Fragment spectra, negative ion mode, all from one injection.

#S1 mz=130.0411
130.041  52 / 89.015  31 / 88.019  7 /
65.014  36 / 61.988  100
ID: Best ion formula, uncertain: C7H4N3-.

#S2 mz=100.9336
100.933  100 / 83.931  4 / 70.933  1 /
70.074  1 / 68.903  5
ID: Likely inorganic or metal-containing ion. Estimated probability 0.65.

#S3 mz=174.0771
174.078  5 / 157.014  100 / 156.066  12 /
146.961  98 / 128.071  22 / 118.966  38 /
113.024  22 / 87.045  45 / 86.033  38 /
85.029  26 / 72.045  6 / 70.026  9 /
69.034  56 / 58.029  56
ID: Peaks explained: 87.045 C4H7O2-, 85.029 C4H5O2-, 69.034 C4H5O-, 58.029 C2H4NO-. The ion is C7H12NO4-. Some main peaks are unassigned, so the spectrum may be mixed.

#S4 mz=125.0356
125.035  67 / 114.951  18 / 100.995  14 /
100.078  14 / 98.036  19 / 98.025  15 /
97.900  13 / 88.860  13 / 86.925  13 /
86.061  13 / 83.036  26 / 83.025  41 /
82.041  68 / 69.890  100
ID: Fragments: 98.025 C4H4NO2-, 83.025 C3H3N2O-. Best ion formula, uncertain: C5H5N2O2-. Some main peaks are unassigned, so the spectrum may be mixed.

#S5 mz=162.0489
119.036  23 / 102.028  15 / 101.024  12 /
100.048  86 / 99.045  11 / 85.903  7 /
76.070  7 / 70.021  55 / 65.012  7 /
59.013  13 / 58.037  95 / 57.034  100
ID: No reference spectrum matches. No confident formula. Losses from the precursor: C2H4O2 to 102.028.

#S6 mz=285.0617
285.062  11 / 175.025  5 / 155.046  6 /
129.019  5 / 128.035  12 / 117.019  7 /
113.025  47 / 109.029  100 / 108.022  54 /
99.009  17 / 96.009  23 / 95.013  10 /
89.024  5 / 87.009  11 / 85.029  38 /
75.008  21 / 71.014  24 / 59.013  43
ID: Fragments: 113.025 C5H5O3-, 109.029 C6H5O2-. Tentatively O=C(O)C1OC(Oc2cccc(O)c2)C(O)C(O)C1O or a related isomer (C12H14O8, [M-H]-). Likely class: Organooxygen compounds. Estimated probability 0.50.
Candidates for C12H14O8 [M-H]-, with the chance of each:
  Diphenol glucuronide, O=C(O)C1OC(Oc2ccccc2O)C(O)C(O)C1O 0.10
  Quinol glucuronide, O=C(O)C1OC(Oc2ccc(O)cc2)C(O)C(O)C1O 0.09
  O=C(O)C1OC(Oc2cccc(O)c2)C(O)C(O)C1O 0.09
  not listed 0.72

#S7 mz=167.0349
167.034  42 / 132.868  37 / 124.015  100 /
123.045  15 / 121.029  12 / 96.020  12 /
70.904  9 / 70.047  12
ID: Fragment formulas: 123.045 C7H7O2-, 121.029 C7H5O2-. Best ion formula, uncertain: C8H7O4-.

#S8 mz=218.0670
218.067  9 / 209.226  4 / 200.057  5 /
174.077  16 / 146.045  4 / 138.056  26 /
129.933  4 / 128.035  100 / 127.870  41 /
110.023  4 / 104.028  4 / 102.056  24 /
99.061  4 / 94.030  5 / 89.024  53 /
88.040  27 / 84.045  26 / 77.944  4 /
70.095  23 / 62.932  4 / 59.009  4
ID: Fragments: 128.035 C5H6NO3-, 89.024 C3H5O3-. [M-H]- of C8H13NO6; best candidate, uncertain: N-lactoylglutamic acid, CC(O)C(=O)NC(CCC(=O)O)C(=O)O. Estimated probability 0.50.
Candidates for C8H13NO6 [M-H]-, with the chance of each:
  N-lactoylglutamic acid, CC(O)C(=O)NC(CCC(=O)O)C(=O)O 0.50
  2-[(2-methoxyacetyl)amino]pentanedioic acid, COCC(=O)NC(CCC(=O)O)C(=O)O 0.14
  not listed 0.36

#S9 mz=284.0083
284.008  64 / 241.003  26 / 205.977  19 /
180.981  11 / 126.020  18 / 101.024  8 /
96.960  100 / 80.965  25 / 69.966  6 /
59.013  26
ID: Fragments: 241.003 C6H9O8S-, 205.977 C5H4NO6S-, 126.020 C5H4NO3-, 96.960 HO4S-, 80.965 HO3S-, 59.013 C2H3O2-. Best ion formula, uncertain: C7H10NO9S-. Estimated probability 0.51.

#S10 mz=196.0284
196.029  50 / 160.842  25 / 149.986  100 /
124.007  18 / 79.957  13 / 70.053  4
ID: Likely inorganic or metal-containing ion. Estimated probability 0.80.

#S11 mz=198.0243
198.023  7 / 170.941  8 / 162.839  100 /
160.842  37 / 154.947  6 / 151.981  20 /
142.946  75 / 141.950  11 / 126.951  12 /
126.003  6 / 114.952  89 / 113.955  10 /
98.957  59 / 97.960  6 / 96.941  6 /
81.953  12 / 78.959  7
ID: Likely inorganic or metal-containing ion. Estimated probability 0.65.

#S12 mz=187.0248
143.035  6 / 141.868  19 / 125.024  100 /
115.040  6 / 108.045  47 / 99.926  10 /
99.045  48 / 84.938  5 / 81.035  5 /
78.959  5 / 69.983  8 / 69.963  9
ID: Best ion formula, uncertain: C7H7O6-. The call may need more than this one scan. Estimated probability 0.77.
Candidates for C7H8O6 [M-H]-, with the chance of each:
  Homoaconitic acid, O=C(O)C=C(CCC(=O)O)C(=O)O 0.25
  but-2-ene-1,2,3-tricarboxylic acid, CC(C(=O)O)=C(CC(=O)O)C(=O)O 0.10
  2-methylprop-1-ene-1,1,3-tricarboxylic acid, CC(CC(=O)O)=C(C(=O)O)C(=O)O 0.03
  not listed 0.62

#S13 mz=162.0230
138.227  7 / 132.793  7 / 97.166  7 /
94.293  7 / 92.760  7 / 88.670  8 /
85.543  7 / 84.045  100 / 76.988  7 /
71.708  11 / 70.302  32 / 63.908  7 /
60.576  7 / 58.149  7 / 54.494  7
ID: Likely formula C5H9NO3S ([M-H]-, ion C5H8NO3S-). Likely class: Carboxylic acids and derivatives. Estimated probability 0.98.
Candidates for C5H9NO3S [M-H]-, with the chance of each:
  Tiopronin, CC(S)C(=O)NCC(=O)O 0.30
  N-acetyl-l-cysteine, CC(=O)NC(CS)C(=O)O 0.10
  not listed 0.60

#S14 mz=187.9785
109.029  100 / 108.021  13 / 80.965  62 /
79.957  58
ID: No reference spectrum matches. No confident formula. Losses from the precursor: SO3 to 108.021.

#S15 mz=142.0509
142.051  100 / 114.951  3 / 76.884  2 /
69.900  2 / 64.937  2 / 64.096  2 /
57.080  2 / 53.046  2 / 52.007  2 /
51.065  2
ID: Best ion formula, uncertain: C6H8NO3-.

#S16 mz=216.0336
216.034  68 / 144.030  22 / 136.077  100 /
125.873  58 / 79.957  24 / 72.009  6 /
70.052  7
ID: Peaks explained: 144.030 C5H6NO4-, 136.077 C8H10NO-, 72.009 C2H2NO2-. [M-H]- of C8H11NO4S; best candidate, uncertain: Tyramine O-sulfate, NCCc1ccc(OS(=O)(=O)O)cc1. Likely class: Organic sulfuric acids and derivatives. Estimated probability 0.65.
Candidates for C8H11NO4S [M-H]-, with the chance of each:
  Tyramine O-sulfate, NCCc1ccc(OS(=O)(=O)O)cc1 0.65
  m-tyramine sulfate, NCCc1cccc(OS(=O)(=O)O)c1 0.04
  not listed 0.31

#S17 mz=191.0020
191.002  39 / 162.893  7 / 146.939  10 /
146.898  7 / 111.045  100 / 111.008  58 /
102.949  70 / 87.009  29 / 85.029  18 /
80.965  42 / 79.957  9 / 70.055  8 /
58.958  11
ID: Peaks explained: 111.045 C6H7O2-, 111.008 C5H3O3-. Likely formula C6H8O5S ([M-H]-, ion C6H7O5S-). Estimated probability 0.70.

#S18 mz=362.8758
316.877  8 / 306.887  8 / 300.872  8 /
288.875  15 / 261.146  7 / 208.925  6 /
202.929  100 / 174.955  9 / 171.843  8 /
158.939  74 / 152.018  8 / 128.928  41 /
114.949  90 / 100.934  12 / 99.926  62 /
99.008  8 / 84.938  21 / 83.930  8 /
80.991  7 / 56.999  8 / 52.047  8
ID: Likely inorganic or metal-containing ion. Estimated probability 0.80.

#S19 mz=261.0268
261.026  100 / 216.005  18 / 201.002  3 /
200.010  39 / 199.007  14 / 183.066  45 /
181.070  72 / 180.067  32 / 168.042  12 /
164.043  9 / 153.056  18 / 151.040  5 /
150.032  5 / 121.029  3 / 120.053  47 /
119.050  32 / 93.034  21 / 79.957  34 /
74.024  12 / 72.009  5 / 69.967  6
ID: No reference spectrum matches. No confident formula. Losses from the precursor: CH3NO to 216.005, SO3 to 181.070. By mass alone: 153.056 C8H9O3-, 151.040 C8H7O3-, 93.034 C6H5O-, 72.009 C2H2NO2-. Commonly read as 93.034 (phenolate), though other structures fit.
